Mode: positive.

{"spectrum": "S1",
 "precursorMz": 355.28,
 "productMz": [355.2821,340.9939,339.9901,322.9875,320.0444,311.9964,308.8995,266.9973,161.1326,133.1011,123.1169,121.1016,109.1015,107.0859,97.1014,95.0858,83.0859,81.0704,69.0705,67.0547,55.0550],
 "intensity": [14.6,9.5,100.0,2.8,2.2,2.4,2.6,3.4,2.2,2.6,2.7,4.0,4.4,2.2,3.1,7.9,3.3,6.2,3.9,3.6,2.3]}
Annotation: Low-mass fragments fit 95.0858 C7H11+, 81.0704 C6H9+. No formula scored well. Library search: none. RT 6.9 min.

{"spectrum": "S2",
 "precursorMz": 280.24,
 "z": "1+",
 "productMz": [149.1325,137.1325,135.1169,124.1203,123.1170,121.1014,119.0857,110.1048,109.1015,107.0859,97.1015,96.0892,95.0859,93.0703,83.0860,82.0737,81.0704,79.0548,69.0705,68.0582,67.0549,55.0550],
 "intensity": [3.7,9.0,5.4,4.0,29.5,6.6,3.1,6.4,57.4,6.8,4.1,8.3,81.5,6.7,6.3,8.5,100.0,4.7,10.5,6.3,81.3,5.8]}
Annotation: Low-mass fragments fit 137.1325 C10H17+, 123.1170 C9H15+, 109.1015 C8H13+, 107.0859 C8H11+, 95.0859 C7H11+, 93.0703 C7H9+, 83.0860 C6H11+, 81.0704 C6H9+, 69.0705 C5H9+, 67.0549 C5H7+. No formula scored well. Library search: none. RT 6.9 min.

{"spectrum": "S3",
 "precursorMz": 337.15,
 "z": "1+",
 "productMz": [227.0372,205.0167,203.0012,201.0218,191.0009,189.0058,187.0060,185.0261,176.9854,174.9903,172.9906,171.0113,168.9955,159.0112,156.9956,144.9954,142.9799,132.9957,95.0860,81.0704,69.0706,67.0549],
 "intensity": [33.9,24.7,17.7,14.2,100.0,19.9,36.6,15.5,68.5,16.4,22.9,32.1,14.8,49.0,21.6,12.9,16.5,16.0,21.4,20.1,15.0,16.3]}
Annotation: Low-mass fragments fit 95.0860 C7H11+, 81.0704 C6H9+, 67.0549 C5H7+. No formula scored well. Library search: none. RT 6.9 min.

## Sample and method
Source: Euphorbiaceae
Acquired on: Q-Exactive Plus
Preparation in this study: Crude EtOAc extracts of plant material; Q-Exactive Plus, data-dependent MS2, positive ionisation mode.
Material: plant crude extract
Method: Q-Exactive Plus, ddMS2, positive mode
Setting: New Caledonia
Extract: ethyl acetate
Data set: New Caledonian Euphorbiaceae part1
